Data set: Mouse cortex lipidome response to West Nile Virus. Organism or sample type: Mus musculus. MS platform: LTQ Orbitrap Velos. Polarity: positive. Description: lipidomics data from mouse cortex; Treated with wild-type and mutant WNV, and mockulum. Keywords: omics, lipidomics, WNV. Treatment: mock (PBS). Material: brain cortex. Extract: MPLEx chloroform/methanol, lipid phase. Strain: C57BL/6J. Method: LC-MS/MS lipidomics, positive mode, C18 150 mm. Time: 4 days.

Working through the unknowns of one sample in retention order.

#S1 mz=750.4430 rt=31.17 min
++++, 50-100%: [750.4427 [C44H61N3NaO6+ (precursor)]]
+++, 15-50%: [314.1103 [C14H17N3NaO4+]; 532.2765 [C29H39N3NaO5+]]
++, 4-15%: [152.0060 [C3H3N3NaO3+]; 219.1734 [C15H23O+]; 370.1723 [C18H25N3NaO4+]]
+, 0-4%: [128.9528; 184.0726 [C10H11NNaO+]; 185.0932 [C11H14NaO+]; 241.1553 [C15H22NaO+]; 533.2786; 588.3368 [C33H47N3NaO5+]; 651.5294]
Annotation: C44H61N3NaO6+; most likely C44H61N3O6 as [M+Na]+. No structure assigned.
Possible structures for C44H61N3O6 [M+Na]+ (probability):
  0.24 CC(C)(C)c1cc(Cn2c(=O)n(Cc3cc(C(C)(C)C)c(O)c(C(C)(C)C)c3)c(=O)n(Cc3cc(C(C)(C)C)c(O)c(C(C)(C)C)c3)c2=O)ccc1O
  0.03 CCCCc1cc(O)ccc1Cn1c(=O)n(Cc2cc(CCCC)c(O)c(CCCC)c2)c(=O)n(Cc2cc(CCCC)c(O)c(CCCC)c2)c1=O
  0.73 other

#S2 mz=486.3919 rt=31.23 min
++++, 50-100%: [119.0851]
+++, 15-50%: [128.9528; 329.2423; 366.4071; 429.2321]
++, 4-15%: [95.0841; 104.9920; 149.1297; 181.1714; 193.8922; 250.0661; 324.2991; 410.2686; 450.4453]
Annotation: Best ion formula, uncertain: C31H52NO3+. A better scan would help confirm this.

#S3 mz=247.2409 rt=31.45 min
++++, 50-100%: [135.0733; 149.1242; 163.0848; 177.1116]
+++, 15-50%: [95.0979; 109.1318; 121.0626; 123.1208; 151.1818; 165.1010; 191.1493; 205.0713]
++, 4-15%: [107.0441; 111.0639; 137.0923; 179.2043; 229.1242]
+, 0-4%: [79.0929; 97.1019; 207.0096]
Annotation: The ion is C18H31+. A better scan would help confirm this. Much of the strong signal is not assigned to this ion.

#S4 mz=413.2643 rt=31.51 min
++++, 50-100%: [413.2660 [C24H38NaO4+ (precursor)]]
+++, 15-50%: [301.1781 [C19H25O3+]]
++, 4-15%: [302.0424]
+, 0-4%: [171.0731; 186.8732; 188.9373; 273.0461; 287.2465; 297.2119; 299.2810; 356.2745; 367.3248; 368.3023; 394.4813; 395.2580; 396.2287]
Annotation: Best ion formula, uncertain: C24H38NaO4+.

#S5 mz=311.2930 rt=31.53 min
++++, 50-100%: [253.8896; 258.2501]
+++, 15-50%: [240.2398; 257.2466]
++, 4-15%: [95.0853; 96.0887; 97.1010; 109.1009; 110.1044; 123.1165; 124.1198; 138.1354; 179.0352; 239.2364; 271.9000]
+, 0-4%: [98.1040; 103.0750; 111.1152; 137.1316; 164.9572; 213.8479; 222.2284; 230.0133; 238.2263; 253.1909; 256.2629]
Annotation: Best ion formula, uncertain: C20H39O2+. May be an in-source fragment. Much of the strong signal is not assigned to this ion.

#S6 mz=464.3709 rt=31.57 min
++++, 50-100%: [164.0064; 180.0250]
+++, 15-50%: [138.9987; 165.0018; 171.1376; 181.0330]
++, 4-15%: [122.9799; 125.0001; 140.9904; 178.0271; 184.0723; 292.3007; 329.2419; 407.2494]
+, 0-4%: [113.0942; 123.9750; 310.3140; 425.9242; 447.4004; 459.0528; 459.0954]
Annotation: Best ion formula, uncertain: C28H50NO4+. A better scan would help confirm this. Much of the strong signal is not assigned to this ion.

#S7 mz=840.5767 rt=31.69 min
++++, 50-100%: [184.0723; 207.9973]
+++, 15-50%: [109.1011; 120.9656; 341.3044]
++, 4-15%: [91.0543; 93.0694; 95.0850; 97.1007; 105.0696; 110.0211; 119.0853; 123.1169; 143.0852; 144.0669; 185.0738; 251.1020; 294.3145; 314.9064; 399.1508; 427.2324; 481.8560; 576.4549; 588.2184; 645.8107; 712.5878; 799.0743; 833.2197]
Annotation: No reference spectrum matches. Formula: undetermined. Small ions: 143.0852 C11H11+, 123.1169 C9H15+, 119.0853 C9H11+, 109.1011 C8H13+, 105.0696 C8H9+, 97.1007 C7H13+, 95.0850 C7H11+, 93.0694 C7H9+, 91.0543 C7H7+.

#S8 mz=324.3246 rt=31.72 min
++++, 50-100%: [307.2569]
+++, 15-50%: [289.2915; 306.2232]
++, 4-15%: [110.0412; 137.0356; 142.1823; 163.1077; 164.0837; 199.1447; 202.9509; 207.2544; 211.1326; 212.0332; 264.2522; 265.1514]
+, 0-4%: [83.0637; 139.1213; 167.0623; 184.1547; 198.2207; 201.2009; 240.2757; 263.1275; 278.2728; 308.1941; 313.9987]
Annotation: The ion is C21H42NO+. A better scan would help confirm this.

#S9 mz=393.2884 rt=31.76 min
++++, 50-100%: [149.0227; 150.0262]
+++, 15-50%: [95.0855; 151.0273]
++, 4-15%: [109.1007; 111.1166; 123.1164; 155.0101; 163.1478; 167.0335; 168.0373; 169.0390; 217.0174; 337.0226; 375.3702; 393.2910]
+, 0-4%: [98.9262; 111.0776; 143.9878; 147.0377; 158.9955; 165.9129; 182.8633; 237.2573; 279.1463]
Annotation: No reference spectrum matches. Formula: undetermined. Small ions: 123.1164 C9H15+, 111.1166 C8H15+, 109.1007 C8H13+, 95.0855 C7H11+.

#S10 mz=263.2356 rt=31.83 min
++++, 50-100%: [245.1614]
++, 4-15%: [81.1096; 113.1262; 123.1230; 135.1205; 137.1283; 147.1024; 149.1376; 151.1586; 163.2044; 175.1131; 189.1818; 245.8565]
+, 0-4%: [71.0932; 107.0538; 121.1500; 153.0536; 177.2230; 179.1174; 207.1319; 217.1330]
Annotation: The ion is C18H31O+. A better scan would help confirm this. Much of the strong signal is not assigned to this ion.

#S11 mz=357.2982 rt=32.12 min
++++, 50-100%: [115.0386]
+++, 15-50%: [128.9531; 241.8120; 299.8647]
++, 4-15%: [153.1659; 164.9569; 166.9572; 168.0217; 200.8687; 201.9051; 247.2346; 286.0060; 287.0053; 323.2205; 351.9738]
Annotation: C21H41O4+; most likely C21H40O4 as [M+H]+. No structure assigned.

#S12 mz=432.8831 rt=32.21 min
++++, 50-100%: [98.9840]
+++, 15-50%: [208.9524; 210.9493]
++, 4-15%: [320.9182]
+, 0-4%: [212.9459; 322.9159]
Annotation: Likely inorganic or metal-containing ion.

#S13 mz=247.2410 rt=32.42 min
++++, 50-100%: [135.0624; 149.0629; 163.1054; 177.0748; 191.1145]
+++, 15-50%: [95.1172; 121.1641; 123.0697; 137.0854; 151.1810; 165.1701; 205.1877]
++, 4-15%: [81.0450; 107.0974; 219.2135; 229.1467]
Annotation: The ion is C18H31+. A better scan would help confirm this. Much of the strong signal is not assigned to this ion.

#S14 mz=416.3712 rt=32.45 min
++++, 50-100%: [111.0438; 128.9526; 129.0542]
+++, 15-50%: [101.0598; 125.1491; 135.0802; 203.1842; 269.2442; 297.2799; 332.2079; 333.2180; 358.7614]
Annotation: Best ion formula, uncertain: C24H50NO4+. A better scan would help confirm this.

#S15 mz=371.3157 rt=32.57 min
++++, 50-100%: [111.0437 [C6H7O2+]; 129.0542 [C6H9O3+]]
+++, 15-50%: [101.0594 [C5H9O2+]; 112.0471; 116.1066; 130.0575; 147.0648 [C6H11O4+]; 354.3711]
++, 4-15%: [98.0964; 102.0627; 128.9527; 148.0674; 195.0357; 196.0383; 283.2623 [C18H35O2+]]
+, 0-4%: [95.0852; 106.8553; 116.9674; 202.9153; 214.8368; 217.8390; 239.0077; 256.1180; 273.0910; 286.0048; 287.8655; 297.2775; 314.3248]
Annotation: Tentatively Di(2-ethylhexyl) adipate, CCCCC(CC)COC(=O)CCCCC(=O)OCC(CC)CCCC (C22H42O4, [M+H]+). Class: Fatty Acyls.
Possible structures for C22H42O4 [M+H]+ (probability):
  0.69 Di(2-ethylhexyl) adipate, CCCCC(CC)COC(=O)CCCCC(=O)OCC(CC)CCCC
  0.08 Dioctyl adipate, CCCCCCCCOC(=O)CCCCC(=O)OCCCCCCCC
  0.23 other

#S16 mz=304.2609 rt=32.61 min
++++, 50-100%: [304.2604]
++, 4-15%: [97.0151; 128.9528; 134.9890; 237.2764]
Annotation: Best ion formula, uncertain: C18H35NNaO+. This ion alone may not settle the call.

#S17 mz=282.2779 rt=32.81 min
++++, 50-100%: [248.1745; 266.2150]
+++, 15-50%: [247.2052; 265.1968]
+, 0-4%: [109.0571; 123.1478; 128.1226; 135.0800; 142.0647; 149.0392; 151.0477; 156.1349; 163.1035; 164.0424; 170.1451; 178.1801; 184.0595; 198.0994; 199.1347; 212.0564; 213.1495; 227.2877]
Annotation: Best ion formula, uncertain: C18H36NO+. Much of the strong signal is not assigned to this ion.

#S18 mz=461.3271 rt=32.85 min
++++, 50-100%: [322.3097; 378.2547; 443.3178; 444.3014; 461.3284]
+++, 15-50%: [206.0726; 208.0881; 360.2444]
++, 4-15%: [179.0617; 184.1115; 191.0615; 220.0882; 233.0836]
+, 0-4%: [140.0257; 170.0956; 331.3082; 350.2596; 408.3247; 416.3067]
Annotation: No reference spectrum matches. Candidate ion formulas, none certain: C28H46ClN2O+ 0.57. Top candidate: [M+H]+ of C28H45ClN2O. Under C28H46ClN2O+: fragments: 444.3014 C28H43ClNO+, 443.3178 C28H44ClN2+, 378.2547 C23H37ClNO+, 360.2444 C23H35ClN+, 322.3097 C21H40NO+, 233.0836 C13H14ClN2+, 220.0882 C13H15ClN+, 208.0881 C12H15ClN+, 206.0726 C12H13ClN+, 191.0615 C12H12Cl+, 184.1115 C13H14N+, 179.0617 C11H12Cl+. Mass differences fit NH3 to 444.3014, H2O to 443.3178.

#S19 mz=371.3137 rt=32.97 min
++++, 50-100%: [111.0437 [C6H7O2+]; 129.0541 [C6H9O3+]; 195.0353]
+++, 15-50%: [101.0595 [C5H9O2+]; 116.9676]
++, 4-15%: [128.9527; 147.0645 [C6H11O4+]; 268.9484; 285.0076; 310.9960; 355.0697]
+, 0-4%: [118.9832; 159.0147; 192.8959; 196.0392; 329.0082; 329.0800]
Annotation: The ion is C22H43O4+. Class: Fatty Acyls.
